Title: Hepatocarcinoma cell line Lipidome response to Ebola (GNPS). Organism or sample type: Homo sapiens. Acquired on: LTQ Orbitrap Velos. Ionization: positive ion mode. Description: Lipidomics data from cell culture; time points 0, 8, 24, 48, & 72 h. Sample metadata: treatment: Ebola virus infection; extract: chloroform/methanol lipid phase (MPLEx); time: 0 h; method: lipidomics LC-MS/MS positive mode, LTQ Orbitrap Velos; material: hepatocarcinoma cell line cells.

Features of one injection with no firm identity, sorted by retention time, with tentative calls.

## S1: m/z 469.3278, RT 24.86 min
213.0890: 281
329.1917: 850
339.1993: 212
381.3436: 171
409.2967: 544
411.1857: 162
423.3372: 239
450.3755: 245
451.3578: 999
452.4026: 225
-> Tentative composition C28H46NaO4+. Another ion of the same compound would help confirm this.

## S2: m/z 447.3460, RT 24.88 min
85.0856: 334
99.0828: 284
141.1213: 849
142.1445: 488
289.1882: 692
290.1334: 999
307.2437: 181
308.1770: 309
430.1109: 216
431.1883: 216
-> Tentative composition C28H47O4+. Some main peaks are unassigned, so the spectrum may be mixed.

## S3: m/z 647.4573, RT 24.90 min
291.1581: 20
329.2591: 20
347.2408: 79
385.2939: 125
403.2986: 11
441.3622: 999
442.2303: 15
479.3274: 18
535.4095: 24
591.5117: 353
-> Tentative composition C42H64O3P+. This scan alone may not settle the call.

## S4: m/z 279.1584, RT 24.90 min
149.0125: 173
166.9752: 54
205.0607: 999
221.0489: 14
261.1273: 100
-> Tentative composition C16H23O4+. This scan alone may not settle the call. Some main peaks are unassigned, so the spectrum may be mixed.

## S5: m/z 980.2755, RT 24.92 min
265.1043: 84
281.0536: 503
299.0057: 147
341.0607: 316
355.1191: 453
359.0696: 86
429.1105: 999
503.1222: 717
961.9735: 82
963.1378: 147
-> Reads as siloxane background ion. This scan alone may not settle the call. Estimated probability 0.93.

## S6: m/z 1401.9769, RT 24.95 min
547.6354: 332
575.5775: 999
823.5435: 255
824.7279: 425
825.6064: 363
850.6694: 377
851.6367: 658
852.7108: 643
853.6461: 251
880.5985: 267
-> Tentative composition C77H143O17P2+. Another ion of the same compound would help confirm this. Some main peaks are unassigned, so the spectrum may be mixed.

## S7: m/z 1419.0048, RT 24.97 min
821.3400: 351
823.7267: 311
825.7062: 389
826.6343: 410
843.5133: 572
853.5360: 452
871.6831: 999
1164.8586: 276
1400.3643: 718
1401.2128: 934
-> Tentative composition C77H146NO17P2+. Another ion of the same compound would help confirm this. Some main peaks are unassigned, so the spectrum may be mixed.

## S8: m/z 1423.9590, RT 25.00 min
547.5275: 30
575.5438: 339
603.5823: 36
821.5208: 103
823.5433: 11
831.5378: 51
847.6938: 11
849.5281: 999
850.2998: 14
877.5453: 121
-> Tentative composition C77H142NaO17P2+. This scan alone may not settle the call. Some main peaks are unassigned, so the spectrum may be mixed.

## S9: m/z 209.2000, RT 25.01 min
100.1119: 118 C6H14N+
139.1231: 38 C8H15N2+
149.0235: 61
153.1387: 14 C9H17N2+
166.1590: 8 C11H20N+
182.1905: 69 C12H24N+
209.2013: 999 precursor
-> Ion C13H25N2+, likely [M+H]+ of C13H24N2; structure open. Estimated probability 0.80.

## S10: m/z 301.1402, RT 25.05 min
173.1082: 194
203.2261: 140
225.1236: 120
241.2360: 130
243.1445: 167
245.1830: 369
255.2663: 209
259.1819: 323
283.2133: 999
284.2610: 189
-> Tentative composition C16H22NaO4+. This scan alone may not settle the call. Some main peaks are unassigned, so the spectrum may be mixed.

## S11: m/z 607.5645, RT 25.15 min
95.0853: 317 C7H11+
97.1010: 169 C7H13+
109.1012: 233 C8H13+
111.1168: 95 C8H15+
123.1169: 147 C9H15+
137.1326: 81 C10H17+
151.1483: 29 C11H19+
249.2580: 46 C18H33+
267.2684: 155 C18H35O+
607.5662: 999 precursor
-> The ion is C39H75O4+. Likely class: Glycerolipids. Estimated probability 1.00.

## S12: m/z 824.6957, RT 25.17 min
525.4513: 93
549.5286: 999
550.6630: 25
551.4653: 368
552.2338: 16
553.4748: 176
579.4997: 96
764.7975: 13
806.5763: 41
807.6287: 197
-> Tentative composition C49H94NO8+. This scan alone may not settle the call.

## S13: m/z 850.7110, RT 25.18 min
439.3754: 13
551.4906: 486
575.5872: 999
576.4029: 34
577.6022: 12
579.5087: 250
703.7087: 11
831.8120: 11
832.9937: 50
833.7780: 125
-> Tentative composition C51H96NO8+. This scan alone may not settle the call.

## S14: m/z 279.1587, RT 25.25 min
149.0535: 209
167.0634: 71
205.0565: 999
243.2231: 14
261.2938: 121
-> The ion is C16H23O4+. This scan alone may not settle the call. Some main peaks are unassigned, so the spectrum may be mixed.

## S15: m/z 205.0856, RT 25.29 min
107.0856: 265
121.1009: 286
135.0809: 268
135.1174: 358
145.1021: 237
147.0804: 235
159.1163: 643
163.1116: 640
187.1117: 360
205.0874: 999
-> Tentative composition C12H13O3+. This scan alone may not settle the call.

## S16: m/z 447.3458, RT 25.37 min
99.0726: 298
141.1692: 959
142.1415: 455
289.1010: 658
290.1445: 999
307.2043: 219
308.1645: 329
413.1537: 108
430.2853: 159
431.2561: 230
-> Tentative composition C28H47O4+. This scan alone may not settle the call. Some main peaks are unassigned, so the spectrum may be mixed.

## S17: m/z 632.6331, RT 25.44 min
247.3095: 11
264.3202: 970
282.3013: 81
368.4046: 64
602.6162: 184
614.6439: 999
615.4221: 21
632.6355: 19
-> The ion is C42H82NO2+. This scan alone may not settle the call. Some main peaks are unassigned, so the spectrum may be mixed.

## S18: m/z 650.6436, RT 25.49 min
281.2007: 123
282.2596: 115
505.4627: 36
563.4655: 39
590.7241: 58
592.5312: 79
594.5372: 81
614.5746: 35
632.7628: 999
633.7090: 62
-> Tentative composition C42H84NO3+. This scan alone may not settle the call.

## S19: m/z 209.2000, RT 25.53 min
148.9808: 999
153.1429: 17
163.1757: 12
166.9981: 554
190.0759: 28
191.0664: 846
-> Tentative composition C13H25N2+. This scan alone may not settle the call. Some main peaks are unassigned, so the spectrum may be mixed.

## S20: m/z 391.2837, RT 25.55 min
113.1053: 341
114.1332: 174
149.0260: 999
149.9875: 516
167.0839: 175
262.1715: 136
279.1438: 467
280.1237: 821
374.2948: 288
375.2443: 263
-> Tentative composition C24H39O4+. Some main peaks are unassigned, so the spectrum may be mixed.

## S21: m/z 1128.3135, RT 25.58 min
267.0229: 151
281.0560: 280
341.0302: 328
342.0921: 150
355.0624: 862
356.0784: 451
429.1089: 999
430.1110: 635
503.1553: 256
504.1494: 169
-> Reads as siloxane background ion. This scan alone may not settle the call. Estimated probability 0.93.

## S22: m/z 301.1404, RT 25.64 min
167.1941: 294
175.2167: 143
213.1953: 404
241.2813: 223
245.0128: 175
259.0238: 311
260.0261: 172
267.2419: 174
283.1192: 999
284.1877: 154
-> Tentative composition C16H22NaO4+. This scan alone may not settle the call. Some main peaks are unassigned, so the spectrum may be mixed.

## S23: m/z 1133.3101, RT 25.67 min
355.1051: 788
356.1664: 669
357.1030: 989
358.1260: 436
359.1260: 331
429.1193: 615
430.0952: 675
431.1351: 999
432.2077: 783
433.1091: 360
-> Reads as siloxane background ion. This scan alone may not settle the call. Estimated probability 0.93.

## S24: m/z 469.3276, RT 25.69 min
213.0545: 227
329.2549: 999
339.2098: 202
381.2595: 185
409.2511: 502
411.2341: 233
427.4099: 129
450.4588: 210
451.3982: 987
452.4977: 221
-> Tentative composition C28H46NaO4+. Another ion of the same compound would help confirm this.

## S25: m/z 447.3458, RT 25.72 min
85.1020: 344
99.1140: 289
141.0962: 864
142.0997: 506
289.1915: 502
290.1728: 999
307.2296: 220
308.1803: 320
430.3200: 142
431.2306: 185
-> Losses from the precursor: NH3 to 430.3200. No formula scored well. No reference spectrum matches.

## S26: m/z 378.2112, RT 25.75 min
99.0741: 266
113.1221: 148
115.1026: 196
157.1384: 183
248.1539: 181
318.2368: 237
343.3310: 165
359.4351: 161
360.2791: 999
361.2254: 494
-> No formula scored well. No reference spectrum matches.

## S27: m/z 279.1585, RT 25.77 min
149.0234: 999 C8H5O3+
235.9427: 32
236.0996: 31
266.8052: 28
279.1562: 126 precursor
-> Ion C16H23O4+, likely [M+H]+ of C16H22O4; structure open. Likely class: Benzene and substituted derivatives. Estimated probability 0.77.
Structure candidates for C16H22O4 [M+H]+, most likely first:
- Dibutyl phthalate, CCCCOC(=O)c1ccccc1C(=O)OCCCC (27%)
- Diisobutyl phthalate, CC(C)COC(=O)c1ccccc1C(=O)OCC(C)C (9%)
- Octyl hydrogen phthalate, CCCCCCCCOC(=O)c1ccccc1C(=O)O (7%)
- something else (57%)

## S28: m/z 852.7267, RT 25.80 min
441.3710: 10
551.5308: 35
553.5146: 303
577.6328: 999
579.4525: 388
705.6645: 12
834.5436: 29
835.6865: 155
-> The ion is C51H98NO8+. This scan alone may not settle the call.

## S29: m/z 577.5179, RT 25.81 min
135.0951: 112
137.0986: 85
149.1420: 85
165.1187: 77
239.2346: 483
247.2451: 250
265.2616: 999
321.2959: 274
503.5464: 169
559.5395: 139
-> Tentative composition C37H69O4+.

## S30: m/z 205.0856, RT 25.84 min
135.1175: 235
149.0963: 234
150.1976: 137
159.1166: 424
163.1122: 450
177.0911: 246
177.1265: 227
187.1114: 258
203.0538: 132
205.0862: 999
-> Tentative composition C12H13O3+.

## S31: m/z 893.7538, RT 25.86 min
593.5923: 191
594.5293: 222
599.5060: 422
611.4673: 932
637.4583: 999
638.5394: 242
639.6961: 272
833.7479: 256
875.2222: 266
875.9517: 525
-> The ion is C53H101N2O8+. Another ion of the same compound would help confirm this.

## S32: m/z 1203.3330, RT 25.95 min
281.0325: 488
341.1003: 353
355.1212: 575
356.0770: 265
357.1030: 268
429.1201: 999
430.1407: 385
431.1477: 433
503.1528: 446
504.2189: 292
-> Reads as siloxane background ion. This scan alone may not settle the call. Estimated probability 0.93.

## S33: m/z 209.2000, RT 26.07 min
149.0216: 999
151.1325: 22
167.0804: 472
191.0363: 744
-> Reads as siloxane background ion. This scan alone may not settle the call. Estimated probability 0.93.

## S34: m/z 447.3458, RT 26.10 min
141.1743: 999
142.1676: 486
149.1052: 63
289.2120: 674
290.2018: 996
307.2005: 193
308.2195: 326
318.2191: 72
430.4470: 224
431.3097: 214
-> Tentative composition C28H47O4+. This scan alone may not settle the call. Some main peaks are unassigned, so the spectrum may be mixed.
